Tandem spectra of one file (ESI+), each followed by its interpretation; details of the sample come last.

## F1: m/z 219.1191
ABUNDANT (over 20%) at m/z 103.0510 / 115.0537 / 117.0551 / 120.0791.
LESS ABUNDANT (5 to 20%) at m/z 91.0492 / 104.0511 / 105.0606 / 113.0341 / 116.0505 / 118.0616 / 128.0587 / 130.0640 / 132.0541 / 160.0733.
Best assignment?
Not annotated. tR 7.2 min.

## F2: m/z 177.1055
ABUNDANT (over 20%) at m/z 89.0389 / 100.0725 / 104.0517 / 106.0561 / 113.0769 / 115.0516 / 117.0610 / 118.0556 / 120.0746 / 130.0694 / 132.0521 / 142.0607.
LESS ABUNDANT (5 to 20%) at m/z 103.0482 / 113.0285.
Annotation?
Not annotated. tR 7.2 min.

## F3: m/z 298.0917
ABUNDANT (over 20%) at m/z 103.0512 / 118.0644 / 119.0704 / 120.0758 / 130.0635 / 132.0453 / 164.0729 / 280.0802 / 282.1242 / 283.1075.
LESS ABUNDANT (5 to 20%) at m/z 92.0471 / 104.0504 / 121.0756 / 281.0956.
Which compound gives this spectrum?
Losses from the precursor: H2O to 280.0802. Fragments with one fitting formula: 104.0504 C7H6N+. tR 7.3 min.

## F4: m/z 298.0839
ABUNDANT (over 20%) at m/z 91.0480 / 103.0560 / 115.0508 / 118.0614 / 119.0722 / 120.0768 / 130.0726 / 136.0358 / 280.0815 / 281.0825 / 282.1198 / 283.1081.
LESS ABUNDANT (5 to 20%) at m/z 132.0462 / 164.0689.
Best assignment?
Not annotated. tR 7.3 min.

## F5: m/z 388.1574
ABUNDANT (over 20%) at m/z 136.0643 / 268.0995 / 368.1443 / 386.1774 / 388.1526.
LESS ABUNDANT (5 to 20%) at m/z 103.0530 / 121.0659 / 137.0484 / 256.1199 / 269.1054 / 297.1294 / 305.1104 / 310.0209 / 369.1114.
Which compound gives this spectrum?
Fragments with one fitting formula: 121.0659 C8H9O+. tR 7.3 min.

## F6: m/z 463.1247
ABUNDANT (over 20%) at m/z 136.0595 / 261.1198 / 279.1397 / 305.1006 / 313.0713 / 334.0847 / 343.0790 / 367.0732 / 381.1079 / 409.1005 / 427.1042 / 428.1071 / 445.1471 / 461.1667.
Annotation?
Losses from the precursor: 2 H2O to 427.1042. tR 7.4 min.

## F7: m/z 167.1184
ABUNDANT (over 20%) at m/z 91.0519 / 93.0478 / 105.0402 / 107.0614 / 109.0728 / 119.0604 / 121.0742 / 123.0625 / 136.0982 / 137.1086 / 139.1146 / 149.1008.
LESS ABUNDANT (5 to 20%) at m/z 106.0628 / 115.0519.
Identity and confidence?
Likely formula C9H14N2O ([M+H]+, ion C9H15N2O+). Much of the strong signal is not assigned to this ion. tR 7.4 min.

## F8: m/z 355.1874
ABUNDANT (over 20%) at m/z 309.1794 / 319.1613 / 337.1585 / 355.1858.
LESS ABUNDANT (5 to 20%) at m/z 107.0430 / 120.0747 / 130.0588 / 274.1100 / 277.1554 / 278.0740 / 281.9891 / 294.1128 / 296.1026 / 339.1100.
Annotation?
Losses from the precursor: CH2O2 to 309.1794. tR 7.4 min.

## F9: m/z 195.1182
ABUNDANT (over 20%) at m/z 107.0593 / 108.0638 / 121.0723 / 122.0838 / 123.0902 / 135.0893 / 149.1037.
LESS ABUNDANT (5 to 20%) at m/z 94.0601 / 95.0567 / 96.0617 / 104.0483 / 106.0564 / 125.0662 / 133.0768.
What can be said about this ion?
Not annotated. tR 7.5 min.

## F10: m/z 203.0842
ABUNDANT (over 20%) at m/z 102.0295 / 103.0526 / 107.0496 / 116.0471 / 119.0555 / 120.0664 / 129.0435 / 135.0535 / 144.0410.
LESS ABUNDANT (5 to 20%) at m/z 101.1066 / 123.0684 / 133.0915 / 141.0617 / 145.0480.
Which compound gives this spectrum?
Fragments with one fitting formula: 101.1066 C5H13N2+. tR 7.6 min.

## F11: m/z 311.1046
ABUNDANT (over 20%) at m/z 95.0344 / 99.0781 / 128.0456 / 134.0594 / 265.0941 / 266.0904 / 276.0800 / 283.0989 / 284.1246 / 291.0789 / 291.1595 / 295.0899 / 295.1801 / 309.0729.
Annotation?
Tentative composition C17H15N2O4+. Much of the strong signal is not assigned to this ion. tR 7.6 min.

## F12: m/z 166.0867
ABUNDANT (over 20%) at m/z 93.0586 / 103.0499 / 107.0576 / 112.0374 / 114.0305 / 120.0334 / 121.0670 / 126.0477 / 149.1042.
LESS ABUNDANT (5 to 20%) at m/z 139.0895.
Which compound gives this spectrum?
Likely formula C9H11NO2 ([M+H]+, ion C9H12NO2+). Much of the strong signal is not assigned to this ion. tR 7.7 min.

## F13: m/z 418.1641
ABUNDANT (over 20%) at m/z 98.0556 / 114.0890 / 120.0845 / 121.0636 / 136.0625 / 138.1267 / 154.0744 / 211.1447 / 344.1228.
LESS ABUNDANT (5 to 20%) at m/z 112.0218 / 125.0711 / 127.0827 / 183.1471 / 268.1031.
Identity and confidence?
No annotation. tR 7.8 min.

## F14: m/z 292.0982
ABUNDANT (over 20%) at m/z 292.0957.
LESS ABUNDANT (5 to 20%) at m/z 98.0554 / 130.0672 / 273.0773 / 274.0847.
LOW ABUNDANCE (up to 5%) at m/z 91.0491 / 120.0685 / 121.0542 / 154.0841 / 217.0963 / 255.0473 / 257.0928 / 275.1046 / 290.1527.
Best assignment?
Tentative composition C18H14NO3+. tR 7.8 min.

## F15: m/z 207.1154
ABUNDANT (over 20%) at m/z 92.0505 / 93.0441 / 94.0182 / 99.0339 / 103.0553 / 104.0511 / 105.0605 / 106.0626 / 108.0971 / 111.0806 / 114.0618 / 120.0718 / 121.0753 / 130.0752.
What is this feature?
Fragments with one fitting formula: 103.0553 C8H7+, 92.0505 C6H6N+. tR 7.8 min.

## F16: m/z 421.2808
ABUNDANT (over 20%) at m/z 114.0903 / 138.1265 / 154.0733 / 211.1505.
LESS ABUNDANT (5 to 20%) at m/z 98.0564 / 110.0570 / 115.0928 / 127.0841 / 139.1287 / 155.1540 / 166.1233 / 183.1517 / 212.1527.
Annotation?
Tentative composition C22H37N4O4+. tR 7.9 min.

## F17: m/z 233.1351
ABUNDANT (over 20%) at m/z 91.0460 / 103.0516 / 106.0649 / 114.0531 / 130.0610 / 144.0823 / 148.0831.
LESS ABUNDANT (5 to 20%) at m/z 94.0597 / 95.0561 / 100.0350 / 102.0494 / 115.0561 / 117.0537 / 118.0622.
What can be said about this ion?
Fragments with one fitting formula: 106.0649 C7H8N+. tR 7.9 min.

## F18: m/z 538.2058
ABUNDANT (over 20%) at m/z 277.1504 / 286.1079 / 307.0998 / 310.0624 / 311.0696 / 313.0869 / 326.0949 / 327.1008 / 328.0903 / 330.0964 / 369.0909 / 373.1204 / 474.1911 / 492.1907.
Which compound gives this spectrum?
Losses from the precursor: CH2O2 + H2O to 474.1911. tR 7.9 min.

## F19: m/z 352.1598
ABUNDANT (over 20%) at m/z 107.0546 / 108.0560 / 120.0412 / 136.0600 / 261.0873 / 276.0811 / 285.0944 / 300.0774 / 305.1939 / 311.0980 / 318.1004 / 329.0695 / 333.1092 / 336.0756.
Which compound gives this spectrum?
Unknown. tR 7.9 min.

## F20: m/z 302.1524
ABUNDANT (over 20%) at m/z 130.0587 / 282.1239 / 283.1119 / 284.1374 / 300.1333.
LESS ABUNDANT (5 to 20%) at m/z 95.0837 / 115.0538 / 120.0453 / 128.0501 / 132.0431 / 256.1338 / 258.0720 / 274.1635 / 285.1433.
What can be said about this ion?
Fragments with one fitting formula: 128.0501 C9H6N+. tR 8.0 min.

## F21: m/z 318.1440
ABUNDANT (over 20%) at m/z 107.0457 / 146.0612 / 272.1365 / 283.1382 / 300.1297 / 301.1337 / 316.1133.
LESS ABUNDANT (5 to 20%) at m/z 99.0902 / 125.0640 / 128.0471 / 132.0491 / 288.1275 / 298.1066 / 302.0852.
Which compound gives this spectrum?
Losses from the precursor: CH2O2 to 272.1365. tR 8.1 min.

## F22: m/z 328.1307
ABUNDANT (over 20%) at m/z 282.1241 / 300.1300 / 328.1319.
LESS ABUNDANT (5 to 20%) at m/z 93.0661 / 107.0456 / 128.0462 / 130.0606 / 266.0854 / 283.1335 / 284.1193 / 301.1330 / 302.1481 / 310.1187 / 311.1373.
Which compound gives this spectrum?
Likely formula C17H17N3O4 ([M+H]+, ion C17H18N3O4+). tR 8.1 min.
Annotated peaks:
- 93.0661 C2H9N2O2+
- 107.0456 C2H7N2O3+
- 128.0462 C4H6N3O2+
- 130.0606 C4H8N3O2+
- 282.1241 C16H16N3O2+ (loss of CH2O2)
- 283.1335 C16H17N3O2+•
- 310.1187 C17H16N3O3+ (loss of H2O)
- 328.1319 C17H18N3O4+ precursor

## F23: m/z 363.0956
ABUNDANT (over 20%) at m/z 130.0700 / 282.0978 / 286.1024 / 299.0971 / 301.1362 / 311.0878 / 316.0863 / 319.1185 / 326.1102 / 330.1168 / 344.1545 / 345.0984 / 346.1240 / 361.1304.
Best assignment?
Not annotated. tR 8.1 min.

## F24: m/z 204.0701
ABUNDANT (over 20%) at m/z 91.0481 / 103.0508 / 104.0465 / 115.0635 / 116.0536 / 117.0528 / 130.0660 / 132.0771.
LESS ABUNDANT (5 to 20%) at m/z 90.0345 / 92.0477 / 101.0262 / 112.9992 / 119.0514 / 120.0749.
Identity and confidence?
Unknown. tR 8.2 min.

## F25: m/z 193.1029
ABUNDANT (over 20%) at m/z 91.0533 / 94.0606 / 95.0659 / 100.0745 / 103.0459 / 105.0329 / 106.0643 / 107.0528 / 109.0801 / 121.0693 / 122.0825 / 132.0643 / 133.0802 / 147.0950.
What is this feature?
Candidate ion formulas, none certain: C7H17N2O2S+ (score 0.14, explains 53%). Losses from the precursor: C2H4O2 to 133.0802. tR 8.2 min.

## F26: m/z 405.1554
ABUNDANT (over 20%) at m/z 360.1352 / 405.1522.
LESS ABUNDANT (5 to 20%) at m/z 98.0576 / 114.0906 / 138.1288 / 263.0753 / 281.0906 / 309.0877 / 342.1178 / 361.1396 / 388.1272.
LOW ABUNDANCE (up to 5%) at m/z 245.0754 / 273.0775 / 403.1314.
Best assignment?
Candidate ion formulas, none certain: C20H22N4NaO4+ (score 0.21, explains 84%). Losses from the precursor: NH3 to 388.1272. Fragments with one fitting formula: 138.1288 C9H16N+. tR 8.3 min.

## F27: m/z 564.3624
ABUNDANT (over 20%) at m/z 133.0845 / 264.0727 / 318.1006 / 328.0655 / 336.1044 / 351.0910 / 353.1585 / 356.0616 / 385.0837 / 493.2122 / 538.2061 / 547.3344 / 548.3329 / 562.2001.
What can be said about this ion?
Tentative composition C24H54NO13+. The call may need more than this one scan. Much of the strong signal is not assigned to this ion. tR 8.3 min.

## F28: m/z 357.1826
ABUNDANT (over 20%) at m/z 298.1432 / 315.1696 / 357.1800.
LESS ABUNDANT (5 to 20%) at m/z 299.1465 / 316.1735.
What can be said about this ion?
Likely formula C20H24N2O4 ([M+H]+, ion C20H25N2O4+). tR 8.3 min.
Annotated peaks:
- 298.1432 C18H20NO3+ (loss of C2H5NO)
- 315.1696 C18H23N2O3+ (loss of C2H2O)
Possible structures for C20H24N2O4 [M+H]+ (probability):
- CC(=O)NCCc1ccc(O)cc1-c1cc(O)ccc1CCNC(C)=O (in silico) (0.09)
- CC(=O)NCCc1cccc(O)c1-c1c(O)cccc1CCNC(C)=O (0.08)
- CC(=O)NCCc1ccc(Oc2cc(CCNC(C)=O)ccc2O)cc1 (0.08)
- CC(=O)NCCc1ccc(O)c(-c2cc(CCNC(C)=O)ccc2O)c1 (0.07)
- other (0.68)

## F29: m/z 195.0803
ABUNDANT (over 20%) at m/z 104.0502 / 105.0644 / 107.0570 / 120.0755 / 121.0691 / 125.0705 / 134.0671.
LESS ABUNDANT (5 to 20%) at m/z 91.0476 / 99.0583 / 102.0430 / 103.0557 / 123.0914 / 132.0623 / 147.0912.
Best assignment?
Fragments with one fitting formula: 103.0557 C8H7+. tR 8.4 min.

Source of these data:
Organism or sample type: Streptomyces
Instrument: GCT
Setting: marine sponge-associated
Material: bacterial culture isolated from marine sponge
Title: Streptomyces from around Sabang island
Repository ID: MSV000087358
